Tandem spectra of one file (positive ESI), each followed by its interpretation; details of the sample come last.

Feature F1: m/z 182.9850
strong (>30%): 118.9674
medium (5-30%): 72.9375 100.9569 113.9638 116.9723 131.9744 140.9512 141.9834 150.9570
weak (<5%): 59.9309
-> Likely inorganic or metal-containing ion. (p = 0.80). RT = 396 s

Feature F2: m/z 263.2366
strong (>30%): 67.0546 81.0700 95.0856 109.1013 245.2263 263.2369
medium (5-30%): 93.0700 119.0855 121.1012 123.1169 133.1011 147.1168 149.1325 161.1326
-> The ion is C18H31O+. (p = 1.00). RT = 397 s.
Peaks: 67.0546 = C5H7+; 81.0700 = C6H9+; 93.0700 = C7H9+; 95.0856 = C7H11+; 109.1013 = C8H13+; 119.0855 = C9H11+; 121.1012 = C9H13+; 123.1169 = C9H15+; 133.1011 = C10H13+; 147.1168 = C11H15+; 149.1325 = C11H17+; 161.1326 = C12H17+; 245.2263 = C18H29+ (loss of H2O); 263.2369 = precursor

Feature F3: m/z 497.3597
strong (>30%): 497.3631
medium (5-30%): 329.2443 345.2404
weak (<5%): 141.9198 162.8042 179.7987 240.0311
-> Tentative composition C30H50NaO4+. (p = 0.72). RT = 397 s.
Possible structures for C30H50O4 [M+Na]+ (probability): 0.11 Bryodulcosigenin, CC(CCC(O)C(C)(C)O)C1CCC2(C)C3CC=C4C(CCC(O)C4(C)C)C3(C)C(=O)CC12C; 0.89 something else
Peaks: 329.2443 = C20H34NaO2+; 345.2404 = C20H34NaO3+; 497.3631 = precursor

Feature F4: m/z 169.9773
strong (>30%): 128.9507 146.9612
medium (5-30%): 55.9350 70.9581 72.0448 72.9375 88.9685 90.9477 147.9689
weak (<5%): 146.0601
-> Likely inorganic or metal-containing ion. (p = 0.80). RT = 398 s

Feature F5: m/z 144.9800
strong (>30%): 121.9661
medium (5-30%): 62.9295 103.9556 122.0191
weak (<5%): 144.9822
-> Likely inorganic or metal-containing ion. (p = 0.80). RT = 399 s

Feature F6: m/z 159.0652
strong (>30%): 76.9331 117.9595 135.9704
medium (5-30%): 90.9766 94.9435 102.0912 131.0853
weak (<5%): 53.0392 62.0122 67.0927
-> Likely inorganic or metal-containing ion. (p = 0.80). RT = 401 s

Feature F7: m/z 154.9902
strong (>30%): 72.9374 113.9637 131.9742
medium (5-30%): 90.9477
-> Likely inorganic or metal-containing ion. (p = 0.80). RT = 406 s

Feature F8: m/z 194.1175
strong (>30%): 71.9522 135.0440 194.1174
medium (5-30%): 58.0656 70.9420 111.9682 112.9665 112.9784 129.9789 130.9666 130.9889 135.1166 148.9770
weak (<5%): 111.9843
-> Likely formula C11H16NO2 ([M]+, ion C11H16NO2+). RT = 406 s

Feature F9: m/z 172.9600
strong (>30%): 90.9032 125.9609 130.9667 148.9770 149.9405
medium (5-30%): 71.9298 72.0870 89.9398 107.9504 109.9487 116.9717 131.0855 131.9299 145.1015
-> Likely inorganic or metal-containing ion. (p = 0.80). RT = 407 s

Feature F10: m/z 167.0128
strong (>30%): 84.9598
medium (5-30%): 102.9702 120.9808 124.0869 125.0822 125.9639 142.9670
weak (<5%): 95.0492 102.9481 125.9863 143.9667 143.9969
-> Likely inorganic or metal-containing ion. (p = 0.80). RT = 408 s

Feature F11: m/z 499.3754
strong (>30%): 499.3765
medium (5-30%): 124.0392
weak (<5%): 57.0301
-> Tentative composition C30H52NaO4+. This scan alone may not settle the call. RT = 408 s

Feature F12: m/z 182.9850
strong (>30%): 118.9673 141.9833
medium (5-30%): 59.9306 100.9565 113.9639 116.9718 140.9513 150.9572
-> Likely inorganic or metal-containing ion. (p = 0.80). RT = 421 s

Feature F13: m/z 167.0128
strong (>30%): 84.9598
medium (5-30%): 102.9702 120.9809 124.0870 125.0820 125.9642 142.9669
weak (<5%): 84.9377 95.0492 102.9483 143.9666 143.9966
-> Likely inorganic or metal-containing ion. (p = 0.80). RT = 421 s

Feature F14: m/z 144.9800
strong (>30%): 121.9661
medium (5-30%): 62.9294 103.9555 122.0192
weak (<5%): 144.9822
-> Likely inorganic or metal-containing ion. (p = 0.80). RT = 424 s

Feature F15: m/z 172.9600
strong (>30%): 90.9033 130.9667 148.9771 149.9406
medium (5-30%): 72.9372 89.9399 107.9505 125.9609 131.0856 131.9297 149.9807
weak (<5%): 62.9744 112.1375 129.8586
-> Likely inorganic or metal-containing ion. (p = 0.80). RT = 425 s

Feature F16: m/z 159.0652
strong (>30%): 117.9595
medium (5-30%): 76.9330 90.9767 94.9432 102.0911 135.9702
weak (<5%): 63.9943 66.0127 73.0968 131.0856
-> Likely inorganic or metal-containing ion. (p = 0.80). RT = 425 s

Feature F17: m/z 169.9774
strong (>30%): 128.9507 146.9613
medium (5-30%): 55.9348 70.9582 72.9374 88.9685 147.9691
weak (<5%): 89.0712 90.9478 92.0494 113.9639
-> Likely inorganic or metal-containing ion. (p = 0.80). RT = 427 s

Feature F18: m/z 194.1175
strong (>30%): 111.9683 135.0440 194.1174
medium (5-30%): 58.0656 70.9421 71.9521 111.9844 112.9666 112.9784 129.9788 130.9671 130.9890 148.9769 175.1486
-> Likely formula C11H16NO2 ([M]+, ion C11H16NO2+). RT = 429 s

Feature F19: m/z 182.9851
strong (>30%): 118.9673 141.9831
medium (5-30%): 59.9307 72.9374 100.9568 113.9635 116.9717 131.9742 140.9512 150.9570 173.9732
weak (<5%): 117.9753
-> Likely inorganic or metal-containing ion. (p = 0.80). RT = 432 s

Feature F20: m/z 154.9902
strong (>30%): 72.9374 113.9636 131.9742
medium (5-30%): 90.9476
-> Likely inorganic or metal-containing ion. (p = 0.80). RT = 434 s

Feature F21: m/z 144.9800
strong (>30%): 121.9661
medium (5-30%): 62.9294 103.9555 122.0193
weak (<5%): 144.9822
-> Likely inorganic or metal-containing ion. This scan alone may not settle the call. (p = 0.78). RT = 435 s

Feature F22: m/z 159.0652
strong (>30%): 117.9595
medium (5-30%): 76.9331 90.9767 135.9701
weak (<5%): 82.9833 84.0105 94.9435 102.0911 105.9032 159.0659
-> Likely inorganic or metal-containing ion. (p = 0.80). RT = 435 s

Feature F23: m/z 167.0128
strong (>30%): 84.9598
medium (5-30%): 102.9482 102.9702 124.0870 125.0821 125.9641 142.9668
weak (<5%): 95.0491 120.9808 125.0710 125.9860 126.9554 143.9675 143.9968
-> Likely inorganic or metal-containing ion. (p = 0.80). RT = 436 s

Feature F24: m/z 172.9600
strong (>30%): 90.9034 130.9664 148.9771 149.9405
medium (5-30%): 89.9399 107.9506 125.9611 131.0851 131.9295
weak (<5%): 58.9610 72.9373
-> Likely inorganic or metal-containing ion. (p = 0.80). RT = 437 s

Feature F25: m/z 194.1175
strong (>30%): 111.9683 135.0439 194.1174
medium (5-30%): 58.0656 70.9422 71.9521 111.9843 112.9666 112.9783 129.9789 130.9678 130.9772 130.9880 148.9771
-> Likely formula C11H16NO2 ([M]+, ion C11H16NO2+). RT = 440 s

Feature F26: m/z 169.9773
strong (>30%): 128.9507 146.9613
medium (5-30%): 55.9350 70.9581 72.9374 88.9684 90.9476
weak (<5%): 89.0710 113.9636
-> Likely inorganic or metal-containing ion. (p = 0.80). RT = 440 s

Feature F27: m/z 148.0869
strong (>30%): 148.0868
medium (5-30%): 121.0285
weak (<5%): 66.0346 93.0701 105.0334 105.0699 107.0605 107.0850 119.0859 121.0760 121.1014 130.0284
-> Tentative composition C8H10N3+. RT = 441 s

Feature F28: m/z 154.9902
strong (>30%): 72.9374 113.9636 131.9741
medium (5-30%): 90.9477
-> Likely inorganic or metal-containing ion. (p = 0.80). RT = 445 s

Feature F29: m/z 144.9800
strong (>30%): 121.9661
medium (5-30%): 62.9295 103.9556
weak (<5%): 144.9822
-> Likely inorganic or metal-containing ion. This scan alone may not settle the call. (p = 0.78). RT = 446 s

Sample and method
Organism: Rattus norvegicus
MS platform: Q Exactive
Material: cecum
Extract: 50% MeOH
Setting: site NY
Method: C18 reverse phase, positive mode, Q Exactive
Study: CMI - SEED - Cecum Metabolomics
Accession: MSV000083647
